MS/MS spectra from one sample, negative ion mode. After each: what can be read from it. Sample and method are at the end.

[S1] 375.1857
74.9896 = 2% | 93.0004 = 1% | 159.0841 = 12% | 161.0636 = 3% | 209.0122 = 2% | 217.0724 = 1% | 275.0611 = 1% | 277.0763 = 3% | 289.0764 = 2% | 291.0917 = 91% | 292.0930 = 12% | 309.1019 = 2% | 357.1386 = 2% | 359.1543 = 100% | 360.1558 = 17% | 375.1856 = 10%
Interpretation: Ranked ion formulas (unconfirmed): C19H27N4O2S- (score 0.44, explains 67%). Energy setting: 27.5.

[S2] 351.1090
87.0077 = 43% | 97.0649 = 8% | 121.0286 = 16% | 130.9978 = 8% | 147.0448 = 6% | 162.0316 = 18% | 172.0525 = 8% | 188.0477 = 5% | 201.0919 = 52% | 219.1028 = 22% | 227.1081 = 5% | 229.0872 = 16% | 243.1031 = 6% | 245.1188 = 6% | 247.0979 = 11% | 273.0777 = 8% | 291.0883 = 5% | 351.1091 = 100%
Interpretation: Best ion formula, uncertain: C17H19O8-. Energy setting: 27.5.
Fragment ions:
m/z 121.0286 C7H5O2-
m/z 130.9978 C4H3O5-
m/z 147.0448 C9H7O2-
m/z 162.0316 C9H6O3-•
m/z 172.0525 C11H8O2-•
m/z 188.0477 C11H8O3-•
m/z 201.0919 C13H13O2-
m/z 219.1028 C13H15O3-
m/z 227.1081 C15H15O2-
m/z 229.0872 C14H13O3-
m/z 243.1031 C15H15O3-
m/z 245.1188 C15H17O3-
m/z 247.0979 C14H15O4-
m/z 273.0777 C15H13O5- (loss of C2H6O3)
m/z 291.0883 C15H15O6- (loss of C2H4O2)
m/z 351.1091 C17H19O8- (precursor)

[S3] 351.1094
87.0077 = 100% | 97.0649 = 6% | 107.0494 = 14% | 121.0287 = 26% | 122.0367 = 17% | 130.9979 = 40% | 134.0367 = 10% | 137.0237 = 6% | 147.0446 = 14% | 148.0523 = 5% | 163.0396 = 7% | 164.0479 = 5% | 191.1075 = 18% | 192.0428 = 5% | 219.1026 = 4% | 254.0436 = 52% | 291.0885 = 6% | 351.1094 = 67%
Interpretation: C17H19O8-; most likely C17H20O8 as [M-H]-. No structure assigned. Energy setting: 27.5.
Fragment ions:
m/z 107.0494 C7H7O-
m/z 121.0287 C7H5O2-
m/z 122.0367 C7H6O2-•
m/z 130.9979 C4H3O5-
m/z 134.0367 C8H6O2-•
m/z 137.0237 C7H5O3-
m/z 147.0446 C9H7O2-
m/z 163.0396 C9H7O3-
m/z 191.1075 C12H15O2-
m/z 219.1026 C13H15O3-
m/z 254.0436 C11H10O7-•
m/z 291.0885 C15H15O6- (loss of C2H4O2)
m/z 351.1094 C17H19O8- (precursor)

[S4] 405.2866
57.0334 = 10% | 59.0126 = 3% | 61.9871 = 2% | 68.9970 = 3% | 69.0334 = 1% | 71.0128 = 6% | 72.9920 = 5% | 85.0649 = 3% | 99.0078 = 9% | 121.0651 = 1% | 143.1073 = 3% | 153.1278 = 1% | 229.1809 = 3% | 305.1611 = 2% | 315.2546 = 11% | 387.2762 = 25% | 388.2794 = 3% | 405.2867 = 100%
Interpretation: Losses from the precursor: H2O to 387.2762. Ranked ion formulas (unconfirmed): C22H37N4O3- (score 0.64, explains 79%). The first would be C22H38N4O3 as [M-H]-. If C22H37N4O3-: fragments: 387.2762 C22H35N4O2-, 315.2546 C19H31N4-, 305.1611 C15H21N4O3-, 229.1809 C13H25O3-, 153.1278 C10H17O-, 143.1073 C8H15O2-, 121.0651 C8H9O-. Energy setting: 27.5.

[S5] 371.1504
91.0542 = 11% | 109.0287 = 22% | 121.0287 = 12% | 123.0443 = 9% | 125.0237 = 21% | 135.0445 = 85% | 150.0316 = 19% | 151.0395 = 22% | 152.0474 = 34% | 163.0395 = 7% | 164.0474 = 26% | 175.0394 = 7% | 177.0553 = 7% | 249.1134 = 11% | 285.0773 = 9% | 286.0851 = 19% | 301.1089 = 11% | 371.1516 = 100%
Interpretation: C21H23O6-; most likely C21H24O6 as [M-H]-. No structure assigned. Energy setting: 27.5.
Fragment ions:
m/z 109.0287 C6H5O2-
m/z 121.0287 C7H5O2-
m/z 123.0443 C7H7O2-
m/z 125.0237 C6H5O3-
m/z 135.0445 C8H7O2-
m/z 150.0316 C8H6O3-•
m/z 151.0395 C8H7O3-
m/z 152.0474 C8H8O3-•
m/z 163.0395 C9H7O3-
m/z 164.0474 C9H8O3-•
m/z 175.0394 C10H7O3-
m/z 177.0553 C10H9O3-
m/z 249.1134 C14H17O4-
m/z 285.0773 C16H13O5- (loss of C5H10O)
m/z 286.0851 C16H14O5-•
m/z 301.1089 C17H17O5- (loss of C4H6O)
m/z 371.1516 C21H23O6- (precursor)

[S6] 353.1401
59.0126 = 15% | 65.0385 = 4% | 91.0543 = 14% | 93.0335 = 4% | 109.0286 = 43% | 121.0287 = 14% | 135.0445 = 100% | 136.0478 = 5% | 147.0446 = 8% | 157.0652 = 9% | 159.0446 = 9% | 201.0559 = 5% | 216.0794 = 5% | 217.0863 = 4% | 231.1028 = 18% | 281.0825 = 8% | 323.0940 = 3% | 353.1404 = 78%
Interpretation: C21H21O5-; most likely C21H22O5 as [M-H]-. No structure assigned. Energy setting: 27.5.
Ranked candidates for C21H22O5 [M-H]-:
Neorauflavane, COc1c2c(cc3c1CC(c1ccc(O)cc1O)CO3)OC(C)(C)C=C2 13%
none of these 87%
Fragment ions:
m/z 109.0286 C6H5O2-
m/z 121.0287 C7H5O2-
m/z 135.0445 C8H7O2-
m/z 147.0446 C9H7O2-
m/z 157.0652 C11H9O-
m/z 159.0446 C10H7O2-
m/z 201.0559 C12H9O3-
m/z 217.0863 C13H13O3-
m/z 231.1028 C14H15O3-
m/z 281.0825 C17H13O4- (loss of C4H8O)
m/z 353.1404 C21H21O5- (precursor)

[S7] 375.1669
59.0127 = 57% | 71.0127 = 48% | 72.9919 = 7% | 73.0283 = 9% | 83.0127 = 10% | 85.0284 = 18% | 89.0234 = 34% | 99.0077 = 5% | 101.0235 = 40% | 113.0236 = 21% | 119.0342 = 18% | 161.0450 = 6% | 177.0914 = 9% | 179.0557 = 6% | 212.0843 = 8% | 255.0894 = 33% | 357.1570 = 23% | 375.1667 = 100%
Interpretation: Losses from the precursor: H2O to 357.1570. Ranked ion formulas (unconfirmed): C18H23N4O5- (score 0.68, explains 94%). The first would be C18H24N4O5 as [M-H]-. If C18H23N4O5-: assigned ions: 357.1570 C18H21N4O4-, 255.0894 C13H11N4O2-, 177.0914 C11H13O2-, 161.0450 C6H9O5-. Energy setting: 27.5.

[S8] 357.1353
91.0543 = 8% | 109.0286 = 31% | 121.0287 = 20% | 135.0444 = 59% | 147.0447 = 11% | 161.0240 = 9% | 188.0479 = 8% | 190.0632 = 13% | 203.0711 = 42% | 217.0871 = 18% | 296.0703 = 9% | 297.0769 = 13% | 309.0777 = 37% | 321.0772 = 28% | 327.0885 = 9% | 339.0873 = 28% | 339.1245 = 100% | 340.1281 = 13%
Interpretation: C20H21O6-; most likely C20H22O6 as [M-H]-. No structure assigned. Energy setting: 27.5.
Fragment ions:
m/z 109.0286 C6H5O2-
m/z 121.0287 C7H5O2-
m/z 135.0444 C8H7O2-
m/z 147.0447 C9H7O2-
m/z 161.0240 C9H5O3-
m/z 190.0632 C11H10O3-•
m/z 203.0711 C12H11O3-
m/z 217.0871 C13H13O3-
m/z 297.0769 C17H13O5- (loss of C3H8O)
m/z 309.0777 C18H13O5- (loss of C2H8O)
m/z 327.0885 C18H15O6- (loss of C2H6)
m/z 339.1245 C20H19O5- (loss of H2O)

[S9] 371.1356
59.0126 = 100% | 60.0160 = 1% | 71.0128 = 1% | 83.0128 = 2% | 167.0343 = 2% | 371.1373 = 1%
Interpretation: Ranked ion formulas (unconfirmed): C18H19N4O5- (score 0.47, explains 93%). Energy setting: 27.5.

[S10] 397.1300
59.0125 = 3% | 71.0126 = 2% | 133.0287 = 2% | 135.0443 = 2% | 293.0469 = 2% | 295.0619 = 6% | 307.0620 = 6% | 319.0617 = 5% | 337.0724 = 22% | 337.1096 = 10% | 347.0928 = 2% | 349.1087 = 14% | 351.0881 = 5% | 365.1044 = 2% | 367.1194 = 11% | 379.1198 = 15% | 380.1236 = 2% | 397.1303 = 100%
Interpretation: Best ion formula, uncertain: C22H21O7-. Energy setting: 27.5.
Fragment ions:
m/z 133.0287 C8H5O2-
m/z 135.0443 C8H7O2-
m/z 293.0469 C17H9O5-
m/z 295.0619 C17H11O5-
m/z 307.0620 C18H11O5- (loss of C4H10O2)
m/z 319.0617 C19H11O5- (loss of C3H10O2)
m/z 337.0724 C19H13O6- (loss of C3H8O)
m/z 337.1096 C20H17O5- (loss of C2H4O2)
m/z 347.0928 C21H15O5- (loss of CH6O2)
m/z 349.1087 C21H17O5- (loss of CH4O2)
m/z 351.0881 C20H15O6- (loss of C2H6O)
m/z 365.1044 C21H17O6- (loss of CH4O)
m/z 367.1194 C21H19O6- (loss of CH2O)
m/z 379.1198 C22H19O6- (loss of H2O)
m/z 397.1303 C22H21O7- (precursor)

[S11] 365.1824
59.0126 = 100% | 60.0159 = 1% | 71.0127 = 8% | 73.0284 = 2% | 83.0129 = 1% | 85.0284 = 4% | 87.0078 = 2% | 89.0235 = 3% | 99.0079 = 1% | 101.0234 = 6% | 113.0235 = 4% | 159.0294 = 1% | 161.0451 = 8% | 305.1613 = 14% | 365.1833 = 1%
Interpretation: Losses from the precursor: C2H4O2 to 305.1613. Ranked ion formulas (unconfirmed): C17H25N4O5- (score 0.49, explains 94%). Energy setting: 27.5.

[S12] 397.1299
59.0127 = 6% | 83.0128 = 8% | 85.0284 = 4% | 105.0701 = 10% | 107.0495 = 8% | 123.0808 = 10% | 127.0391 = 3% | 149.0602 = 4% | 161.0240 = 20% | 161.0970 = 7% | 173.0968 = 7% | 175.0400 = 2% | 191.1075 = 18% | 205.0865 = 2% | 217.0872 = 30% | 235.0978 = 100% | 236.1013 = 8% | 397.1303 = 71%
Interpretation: Best ion formula, uncertain: C22H21O7-. Energy setting: 27.5.
Fragment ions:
m/z 105.0701 C8H9-
m/z 107.0495 C7H7O-
m/z 123.0808 C8H11O-
m/z 149.0602 C9H9O2-
m/z 161.0240 C9H5O3-
m/z 161.0970 C11H13O-
m/z 173.0968 C12H13O-
m/z 191.1075 C12H15O2-
m/z 217.0872 C13H13O3-
m/z 235.0978 C13H15O4-
m/z 397.1303 C22H21O7- (precursor)

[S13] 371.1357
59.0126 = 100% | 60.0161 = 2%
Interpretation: Best ion formula, uncertain: C17H23O9-. Energy setting: 27.5.

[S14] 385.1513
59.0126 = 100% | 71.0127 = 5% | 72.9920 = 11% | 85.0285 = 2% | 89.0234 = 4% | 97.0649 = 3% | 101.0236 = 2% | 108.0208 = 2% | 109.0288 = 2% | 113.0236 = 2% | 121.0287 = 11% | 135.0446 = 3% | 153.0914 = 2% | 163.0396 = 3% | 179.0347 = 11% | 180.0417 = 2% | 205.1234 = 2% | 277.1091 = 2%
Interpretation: Ranked ion formulas (unconfirmed): C19H21N4O5- (score 0.46, explains 89%). Energy setting: 27.5.

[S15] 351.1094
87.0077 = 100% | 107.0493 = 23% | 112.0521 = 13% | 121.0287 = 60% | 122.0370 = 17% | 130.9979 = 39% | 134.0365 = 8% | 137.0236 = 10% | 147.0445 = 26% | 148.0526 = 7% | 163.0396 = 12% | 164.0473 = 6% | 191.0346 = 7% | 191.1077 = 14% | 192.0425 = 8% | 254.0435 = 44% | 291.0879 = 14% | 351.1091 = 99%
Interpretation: The ion is C17H19O8-. Energy setting: 27.5.
Fragment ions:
m/z 107.0493 C7H7O-
m/z 121.0287 C7H5O2-
m/z 122.0370 C7H6O2-•
m/z 130.9979 C4H3O5-
m/z 137.0236 C7H5O3-
m/z 147.0445 C9H7O2-
m/z 163.0396 C9H7O3-
m/z 191.0346 C10H7O4-
m/z 191.1077 C12H15O2-
m/z 254.0435 C11H10O7-•
m/z 291.0879 C15H15O6- (loss of C2H4O2)
m/z 351.1091 C17H19O8- (precursor)

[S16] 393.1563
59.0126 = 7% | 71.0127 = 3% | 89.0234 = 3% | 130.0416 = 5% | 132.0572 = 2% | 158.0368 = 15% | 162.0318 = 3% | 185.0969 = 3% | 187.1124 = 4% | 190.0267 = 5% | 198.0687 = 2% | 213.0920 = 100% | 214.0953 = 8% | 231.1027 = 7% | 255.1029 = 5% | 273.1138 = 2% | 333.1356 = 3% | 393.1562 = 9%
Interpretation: Best ion formula, uncertain: C20H25O8-. Energy setting: 27.5.
Fragment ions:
m/z 158.0368 C10H6O2-•
m/z 213.0920 C14H13O2-
m/z 231.1027 C14H15O3-
m/z 255.1029 C16H15O3-
m/z 393.1562 C20H25O8- (precursor)

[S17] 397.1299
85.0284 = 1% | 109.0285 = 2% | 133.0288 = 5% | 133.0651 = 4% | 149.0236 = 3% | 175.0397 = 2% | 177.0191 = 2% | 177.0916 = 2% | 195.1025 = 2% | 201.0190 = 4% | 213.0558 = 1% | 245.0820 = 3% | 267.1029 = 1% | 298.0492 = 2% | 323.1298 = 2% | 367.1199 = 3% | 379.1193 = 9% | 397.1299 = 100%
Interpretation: Best ion formula, uncertain: C22H21O7-. Energy setting: 27.5.
Fragment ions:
m/z 133.0288 C8H5O2-
m/z 133.0651 C9H9O-
m/z 149.0236 C8H5O3-
m/z 175.0397 C10H7O3-
m/z 177.0191 C9H5O4-
m/z 177.0916 C11H13O2-
m/z 195.1025 C11H15O3-
m/z 213.0558 C13H9O3-
m/z 245.0820 C14H13O4-
m/z 267.1029 C17H15O3-
m/z 298.0492 C16H10O6-•
m/z 323.1298 C20H19O4- (loss of C2H2O3)
m/z 367.1199 C21H19O6- (loss of CH2O)
m/z 379.1193 C22H19O6- (loss of H2O)
m/z 397.1299 C22H21O7- (precursor)

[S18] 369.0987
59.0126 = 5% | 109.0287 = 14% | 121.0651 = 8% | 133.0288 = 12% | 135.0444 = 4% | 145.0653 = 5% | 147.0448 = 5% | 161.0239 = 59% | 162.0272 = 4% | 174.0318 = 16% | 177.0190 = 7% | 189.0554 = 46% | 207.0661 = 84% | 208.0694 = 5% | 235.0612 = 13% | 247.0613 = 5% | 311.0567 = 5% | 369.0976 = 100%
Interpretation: Best ion formula, uncertain: C20H17O7-. Energy setting: 27.5.
Fragment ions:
m/z 109.0287 C6H5O2-
m/z 121.0651 C8H9O-
m/z 133.0288 C8H5O2-
m/z 135.0444 C8H7O2-
m/z 145.0653 C10H9O-
m/z 147.0448 C9H7O2-
m/z 161.0239 C9H5O3-
m/z 174.0318 C10H6O3-•
m/z 177.0190 C9H5O4-
m/z 189.0554 C11H9O3-
m/z 207.0661 C11H11O4-
m/z 235.0612 C12H11O5-
m/z 247.0613 C13H11O5-
m/z 311.0567 C17H11O6- (loss of C3H6O)
m/z 369.0976 C20H17O7- (precursor)

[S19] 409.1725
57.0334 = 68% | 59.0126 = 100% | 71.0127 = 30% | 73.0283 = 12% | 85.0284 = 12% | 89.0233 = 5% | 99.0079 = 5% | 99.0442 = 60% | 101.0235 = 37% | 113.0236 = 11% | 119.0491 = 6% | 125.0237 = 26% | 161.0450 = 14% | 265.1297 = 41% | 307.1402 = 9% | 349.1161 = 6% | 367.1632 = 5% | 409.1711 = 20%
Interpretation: Ranked ion formulas (unconfirmed): C18H25N4O7- (score 0.28, explains 96%). Energy setting: 27.5.

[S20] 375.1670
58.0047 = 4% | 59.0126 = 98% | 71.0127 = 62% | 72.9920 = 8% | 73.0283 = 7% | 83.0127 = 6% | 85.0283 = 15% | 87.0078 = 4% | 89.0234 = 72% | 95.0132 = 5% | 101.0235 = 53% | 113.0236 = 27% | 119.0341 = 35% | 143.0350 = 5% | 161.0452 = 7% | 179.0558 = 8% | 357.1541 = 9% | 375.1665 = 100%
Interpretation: Ranked ion formulas (unconfirmed): C18H23N4O5- (score 0.65, explains 89%). The first would be C18H24N4O5 as [M-H]-. If C18H23N4O5-: fragments: 161.0452 C6H9O5-, 143.0350 C6H7O4-, 95.0132 C5H3O2-. Energy setting: 27.5.

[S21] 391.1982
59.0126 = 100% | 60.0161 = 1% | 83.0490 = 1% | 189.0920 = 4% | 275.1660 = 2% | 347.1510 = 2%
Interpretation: Ranked ion formulas (unconfirmed): C19H27N4O5- (score 0.38, explains 86%). Energy setting: 27.5.

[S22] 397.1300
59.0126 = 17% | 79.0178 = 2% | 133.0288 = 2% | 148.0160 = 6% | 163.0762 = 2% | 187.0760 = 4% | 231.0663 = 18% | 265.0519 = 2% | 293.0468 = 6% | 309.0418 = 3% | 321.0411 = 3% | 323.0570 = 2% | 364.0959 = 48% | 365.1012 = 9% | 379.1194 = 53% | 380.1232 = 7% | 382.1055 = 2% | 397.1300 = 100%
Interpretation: Best ion formula, uncertain: C22H21O7-. Energy setting: 27.5.
Fragment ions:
m/z 187.0760 C12H11O2-
m/z 231.0663 C13H11O4-
m/z 265.0519 C16H9O4-
m/z 293.0468 C17H9O5-
m/z 309.0418 C17H9O6- (loss of C5H12O)
m/z 364.0959 C21H16O6-•
m/z 379.1194 C22H19O6- (loss of H2O)
m/z 397.1300 C22H21O7- (precursor)

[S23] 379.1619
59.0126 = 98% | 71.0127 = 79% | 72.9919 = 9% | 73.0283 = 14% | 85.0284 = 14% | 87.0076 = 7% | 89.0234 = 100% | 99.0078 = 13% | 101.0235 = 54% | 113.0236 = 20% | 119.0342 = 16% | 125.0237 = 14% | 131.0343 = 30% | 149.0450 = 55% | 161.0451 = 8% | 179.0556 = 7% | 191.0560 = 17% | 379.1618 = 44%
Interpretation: Ranked ion formulas (unconfirmed): C17H23N4O6- (score 0.36, explains 89%). Energy setting: 27.5.

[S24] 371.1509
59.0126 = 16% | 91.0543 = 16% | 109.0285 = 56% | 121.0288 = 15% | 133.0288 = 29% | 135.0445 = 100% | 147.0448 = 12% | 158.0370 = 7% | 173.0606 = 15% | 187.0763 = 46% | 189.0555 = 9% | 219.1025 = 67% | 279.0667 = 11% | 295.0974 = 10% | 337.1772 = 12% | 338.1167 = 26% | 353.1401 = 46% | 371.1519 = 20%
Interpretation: Best ion formula, uncertain: C21H23O6-. Energy setting: 27.5.
Fragment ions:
m/z 121.0288 C7H5O2-
m/z 133.0288 C8H5O2-
m/z 135.0445 C8H7O2-
m/z 147.0448 C9H7O2-
m/z 173.0606 C11H9O2-
m/z 187.0763 C12H11O2-
m/z 189.0555 C11H9O3-
m/z 219.1025 C13H15O3-
m/z 295.0974 C18H15O4- (loss of C3H8O2)
m/z 338.1167 C20H18O5-•
m/z 353.1401 C21H21O5- (loss of H2O)
m/z 371.1519 C21H23O6- (precursor)

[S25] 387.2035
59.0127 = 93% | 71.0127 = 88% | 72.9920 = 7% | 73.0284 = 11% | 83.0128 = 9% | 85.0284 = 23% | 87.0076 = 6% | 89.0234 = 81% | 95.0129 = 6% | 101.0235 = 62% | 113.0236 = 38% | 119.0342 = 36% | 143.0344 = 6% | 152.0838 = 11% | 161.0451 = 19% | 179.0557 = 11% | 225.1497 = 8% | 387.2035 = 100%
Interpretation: Ranked ion formulas (unconfirmed): C20H27N4O4- (score 0.26, explains 88%). Energy setting: 27.5.

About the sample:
Study organism: Ormosia hosiei
Acquired on: Q Exactive
Dataset: Reference metabolome of Ormosia hosiei, several tissues, redundant spectra removed
